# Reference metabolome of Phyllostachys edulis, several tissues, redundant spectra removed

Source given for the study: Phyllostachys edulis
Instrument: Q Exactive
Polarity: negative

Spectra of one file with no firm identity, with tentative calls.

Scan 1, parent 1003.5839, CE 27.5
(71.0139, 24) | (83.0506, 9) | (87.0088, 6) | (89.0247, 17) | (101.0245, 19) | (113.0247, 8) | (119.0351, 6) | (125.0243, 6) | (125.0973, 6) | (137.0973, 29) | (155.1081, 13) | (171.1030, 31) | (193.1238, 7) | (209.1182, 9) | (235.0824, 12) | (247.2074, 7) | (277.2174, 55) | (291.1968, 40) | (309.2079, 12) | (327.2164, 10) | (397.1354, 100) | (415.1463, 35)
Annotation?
Low-mass fragments fit 171.1030 C9H15O3-, 155.1081 C9H15O2-, 137.0973 C9H13O-, 125.0973 C8H13O-, 125.0243 C6H5O3-, 119.0351 C4H7O4-, 113.0247 C5H5O3-, 101.0245 C4H5O3-, 89.0247 C3H5O3-, 87.0088 C3H3O3-, 83.0506 C5H7O-, 71.0139 C3H3O2-. Possible markers: 89.0247 (lactate). No formula scored well. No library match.

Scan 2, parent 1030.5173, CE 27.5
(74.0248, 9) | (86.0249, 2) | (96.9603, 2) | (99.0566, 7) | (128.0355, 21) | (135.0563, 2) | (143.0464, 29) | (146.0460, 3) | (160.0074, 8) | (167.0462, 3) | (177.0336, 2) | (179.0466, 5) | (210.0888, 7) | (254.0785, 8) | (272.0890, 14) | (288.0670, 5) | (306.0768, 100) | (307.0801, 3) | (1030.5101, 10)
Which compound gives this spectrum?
Low-mass fragments fit 143.0464 C5H7N2O3-, 128.0355 C5H6NO3-, 99.0566 C4H7N2O-, 74.0248 C2H4NO2-. No formula scored well. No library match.

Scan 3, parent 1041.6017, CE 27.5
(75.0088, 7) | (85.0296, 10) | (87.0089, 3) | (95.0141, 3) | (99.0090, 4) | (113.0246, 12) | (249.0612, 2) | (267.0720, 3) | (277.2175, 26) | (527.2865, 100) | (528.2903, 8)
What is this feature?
Low-mass fragments fit 113.0246 C5H5O3-, 85.0296 C4H5O2-, 75.0088 C2H3O3-. No formula scored well. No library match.

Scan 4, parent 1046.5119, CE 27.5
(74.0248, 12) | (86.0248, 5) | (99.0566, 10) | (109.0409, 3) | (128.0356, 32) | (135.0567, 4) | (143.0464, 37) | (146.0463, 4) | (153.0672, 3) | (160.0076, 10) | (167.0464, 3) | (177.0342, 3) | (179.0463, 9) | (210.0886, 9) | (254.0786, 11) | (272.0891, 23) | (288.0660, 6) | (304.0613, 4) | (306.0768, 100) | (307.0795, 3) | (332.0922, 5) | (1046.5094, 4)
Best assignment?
Low-mass fragments fit 143.0464 C5H7N2O3-, 128.0356 C5H6NO3-, 99.0566 C4H7N2O-, 74.0248 C2H4NO2-. No formula scored well. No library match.

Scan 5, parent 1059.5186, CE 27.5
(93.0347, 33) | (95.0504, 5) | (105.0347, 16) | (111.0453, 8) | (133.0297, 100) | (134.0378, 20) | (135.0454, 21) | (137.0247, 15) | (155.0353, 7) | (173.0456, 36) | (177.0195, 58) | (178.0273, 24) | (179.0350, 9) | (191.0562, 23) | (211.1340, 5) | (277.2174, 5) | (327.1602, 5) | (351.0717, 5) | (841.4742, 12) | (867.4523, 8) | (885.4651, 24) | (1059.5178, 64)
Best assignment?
Low-mass fragments fit 173.0456 C7H9O5-, 155.0353 C7H7O4-, 111.0453 C6H7O2-, 93.0347 C6H5O-. Possible markers: 93.0347 (phenolate). No formula scored well. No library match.

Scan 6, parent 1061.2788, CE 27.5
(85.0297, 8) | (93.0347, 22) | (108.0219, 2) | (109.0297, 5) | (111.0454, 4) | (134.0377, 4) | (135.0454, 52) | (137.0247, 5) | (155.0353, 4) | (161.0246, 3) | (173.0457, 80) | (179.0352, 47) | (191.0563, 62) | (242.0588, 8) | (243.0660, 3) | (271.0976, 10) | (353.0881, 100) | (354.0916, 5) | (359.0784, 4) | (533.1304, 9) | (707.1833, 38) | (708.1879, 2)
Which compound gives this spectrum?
Low-mass fragments fit 173.0457 C7H9O5-, 109.0297 C6H5O2-, 93.0347 C6H5O-, 85.0297 C4H5O2-. Possible markers: 93.0347 (phenolate). No formula scored well. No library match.

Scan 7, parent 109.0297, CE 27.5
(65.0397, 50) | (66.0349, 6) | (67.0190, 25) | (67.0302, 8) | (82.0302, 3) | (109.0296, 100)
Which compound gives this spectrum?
Likely Resorcinol, Oc1cccc(O)c1 (C6H6O2, [M-H]-). (p = 0.72).
Chance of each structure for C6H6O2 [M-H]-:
Resorcinol, Oc1cccc(O)c1 (0.72)
4-methyl-5-methylidenefuran-2-one, C=C1OC(=O)C=C1C (0.04)
4-methylpent-4-en-2-ynoic acid, C=C(C)C#CC(=O)O (0.03)
something else (0.21)
Peaks:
109.0296 C6H5O2- precursor
67.0190 C4H3O- loss of C2H2O
65.0397 C5H5- loss of CO2

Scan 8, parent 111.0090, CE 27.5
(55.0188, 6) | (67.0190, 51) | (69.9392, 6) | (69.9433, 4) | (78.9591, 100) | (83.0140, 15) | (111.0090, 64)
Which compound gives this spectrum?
Likely formula C5H4O3 ([M-H]-, ion C5H3O3-).

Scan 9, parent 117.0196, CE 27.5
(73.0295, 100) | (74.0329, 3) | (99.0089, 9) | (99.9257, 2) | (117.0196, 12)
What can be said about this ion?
Likely Succinic acid, O=C(O)CCC(=O)O (C4H6O4, [M-H]-). (p = 0.73).
Chance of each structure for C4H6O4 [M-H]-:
Succinic acid, O=C(O)CCC(=O)O (0.73)
something else (0.27)
Peaks:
117.0196 C4H5O4- precursor
99.0089 C4H3O3- loss of H2O
73.0295 C3H5O2- loss of CO2

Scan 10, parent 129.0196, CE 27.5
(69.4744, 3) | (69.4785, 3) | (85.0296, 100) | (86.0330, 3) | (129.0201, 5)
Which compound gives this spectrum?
Likely formula C5H6O4 ([M-H]-, ion C5H5O4-). (p = 0.99).
Chance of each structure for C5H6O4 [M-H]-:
Itaconic acid, C=C(CC(=O)O)C(=O)O (0.39)
O=C1CCC(C(=O)O)O1 (0.07)
3-hydroxy-4-oxopent-2-enoic acid, CC(=O)C(O)=CC(=O)O (0.07)
something else (0.47)
Peaks:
129.0201 C5H5O4- precursor
85.0296 C4H5O2- loss of CO2

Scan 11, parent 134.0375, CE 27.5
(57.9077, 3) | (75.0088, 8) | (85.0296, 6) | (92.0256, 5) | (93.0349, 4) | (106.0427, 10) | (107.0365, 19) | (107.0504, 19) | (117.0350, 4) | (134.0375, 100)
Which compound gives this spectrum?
Precursor loses CO to 106.0427. Low-mass fragments fit 93.0349 C6H5O-, 92.0256 C4H2N3-. Possible markers: 93.0349 (phenolate). No formula scored well. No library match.

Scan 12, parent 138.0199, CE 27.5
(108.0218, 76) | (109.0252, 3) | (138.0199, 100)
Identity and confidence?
Likely formula C6H5NO3 ([M-H]-, ion C6H4NO3-).

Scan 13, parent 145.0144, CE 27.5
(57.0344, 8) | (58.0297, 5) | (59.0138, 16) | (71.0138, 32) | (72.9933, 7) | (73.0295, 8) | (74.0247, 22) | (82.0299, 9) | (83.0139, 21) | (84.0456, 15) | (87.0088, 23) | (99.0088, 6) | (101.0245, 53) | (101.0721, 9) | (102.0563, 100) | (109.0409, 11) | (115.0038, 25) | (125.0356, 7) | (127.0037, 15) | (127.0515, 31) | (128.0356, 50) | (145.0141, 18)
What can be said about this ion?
Composition C5H5O5-; not identified further. Some main peaks are unassigned, so the spectrum may be mixed.

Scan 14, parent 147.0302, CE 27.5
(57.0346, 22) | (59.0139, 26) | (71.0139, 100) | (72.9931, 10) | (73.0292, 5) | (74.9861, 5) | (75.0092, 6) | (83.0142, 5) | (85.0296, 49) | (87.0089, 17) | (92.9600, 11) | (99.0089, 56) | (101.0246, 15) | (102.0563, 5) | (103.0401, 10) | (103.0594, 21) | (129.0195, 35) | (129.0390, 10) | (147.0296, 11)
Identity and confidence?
Tentative composition C5H7O5-. This spectrum alone may not be enough to confirm it. (p = 0.65).
Peaks:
147.0296 C5H7O5- precursor
129.0195 C5H5O4- loss of H2O
103.0401 C4H7O3- loss of CO2
101.0246 C4H5O3- loss of CH2O2
99.0089 C4H3O3- loss of CH4O2
87.0089 C3H3O3- loss of C2H4O2
85.0296 C4H5O2- loss of CH2O3
83.0142 C4H3O2- loss of CH2O2 + H2O
75.0092 C2H3O3- loss of C3H4O2
73.0292 C3H5O2- loss of C2H2O3
72.9931 C2HO3- loss of C3H6O2
71.0139 C3H3O2- loss of C2H4O3
59.0139 C2H3O2- loss of C3H4O3
57.0346 C3H5O- loss of C2H2O4

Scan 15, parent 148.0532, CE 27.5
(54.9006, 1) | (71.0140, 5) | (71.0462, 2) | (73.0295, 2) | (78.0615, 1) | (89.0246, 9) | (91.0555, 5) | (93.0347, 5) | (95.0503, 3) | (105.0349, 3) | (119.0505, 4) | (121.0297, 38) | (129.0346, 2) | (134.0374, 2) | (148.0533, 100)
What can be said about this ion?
Low-mass fragments fit 95.0503 C6H7O-, 93.0347 C6H5O-, 91.0555 C7H7-. No formula scored well. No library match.

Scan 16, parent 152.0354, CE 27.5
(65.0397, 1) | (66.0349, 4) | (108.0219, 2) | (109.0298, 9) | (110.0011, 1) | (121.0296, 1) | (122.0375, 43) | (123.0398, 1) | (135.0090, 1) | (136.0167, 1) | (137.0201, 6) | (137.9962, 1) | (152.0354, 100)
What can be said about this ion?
Composition C7H6NO3-; not identified further.

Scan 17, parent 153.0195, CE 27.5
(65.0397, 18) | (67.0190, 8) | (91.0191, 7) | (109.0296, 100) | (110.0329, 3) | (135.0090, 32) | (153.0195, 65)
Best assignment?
Tentative composition C7H5O4-. This spectrum alone may not be enough to confirm it. (p = 0.80).
Chance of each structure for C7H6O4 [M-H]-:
2-hydroxy-4-oxocyclohexa-1,5-diene-1-carboxylic acid, O=C1C=CC(C(=O)O)=C(O)C1 (0.11)
2,3-Dihydroxybenzoic acid, O=C(O)c1cccc(O)c1O (0.03)
2,6-Dihydroxybenzoic acid, O=C(O)c1c(O)cccc1O (0.03)
something else (0.83)
Peaks:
153.0195 C7H5O4- precursor
109.0296 C6H5O2- loss of CO2
67.0190 C4H3O- loss of C3H2O3
65.0397 C5H5- loss of C2O4

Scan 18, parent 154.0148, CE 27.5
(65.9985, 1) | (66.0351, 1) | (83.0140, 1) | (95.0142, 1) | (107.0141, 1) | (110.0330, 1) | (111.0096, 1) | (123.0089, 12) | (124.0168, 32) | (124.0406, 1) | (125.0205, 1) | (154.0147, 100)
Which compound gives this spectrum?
[M-H]- of C6H5NO4; best candidate, uncertain: 4-Nitrocatechol, O=[N+]([O-])c1ccc(O)c(O)c1.

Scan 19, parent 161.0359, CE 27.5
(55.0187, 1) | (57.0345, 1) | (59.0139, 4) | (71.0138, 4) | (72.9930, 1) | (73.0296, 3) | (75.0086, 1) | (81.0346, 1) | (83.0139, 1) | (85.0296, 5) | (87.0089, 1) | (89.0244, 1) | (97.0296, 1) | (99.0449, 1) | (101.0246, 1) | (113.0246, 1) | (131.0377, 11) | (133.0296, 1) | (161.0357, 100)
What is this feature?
Likely formula C8H6N2O2 ([M-H]-, ion C8H5N2O2-).

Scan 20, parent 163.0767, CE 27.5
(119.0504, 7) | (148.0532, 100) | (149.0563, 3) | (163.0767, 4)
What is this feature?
Likely formula C10H12O2 ([M-H]-, ion C10H11O2-). (p = 0.99).
Chance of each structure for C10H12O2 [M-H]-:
Isoeugenol, CC=Cc1ccc(O)c(OC)c1 (0.24)
Chavibetol, C=CCc1ccc(OC)c(O)c1 (0.11)
o-Eugenol, C=CCc1cccc(OC)c1O (0.04)
something else (0.61)
Peaks:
163.0767 C10H11O2- precursor
148.0532 C9H8O2-•
119.0504 C8H7O- loss of C2H4O

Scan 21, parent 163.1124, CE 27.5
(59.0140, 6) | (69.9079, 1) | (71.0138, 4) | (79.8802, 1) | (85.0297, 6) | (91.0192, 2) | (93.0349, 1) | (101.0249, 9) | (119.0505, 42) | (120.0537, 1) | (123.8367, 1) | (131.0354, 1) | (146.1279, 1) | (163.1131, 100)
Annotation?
Tentative composition C11H15O-. (p = 0.83).
Peaks:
163.1131 C11H15O- precursor
119.0505 C8H7O- loss of C3H8

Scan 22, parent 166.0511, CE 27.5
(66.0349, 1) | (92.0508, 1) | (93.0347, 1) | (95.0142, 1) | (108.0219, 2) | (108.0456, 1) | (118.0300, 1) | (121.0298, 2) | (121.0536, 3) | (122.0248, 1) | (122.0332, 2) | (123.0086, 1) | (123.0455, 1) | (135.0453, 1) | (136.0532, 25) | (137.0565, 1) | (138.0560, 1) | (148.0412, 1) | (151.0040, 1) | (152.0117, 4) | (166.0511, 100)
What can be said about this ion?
Likely formula C8H9NO3 ([M-H]-, ion C8H8NO3-).
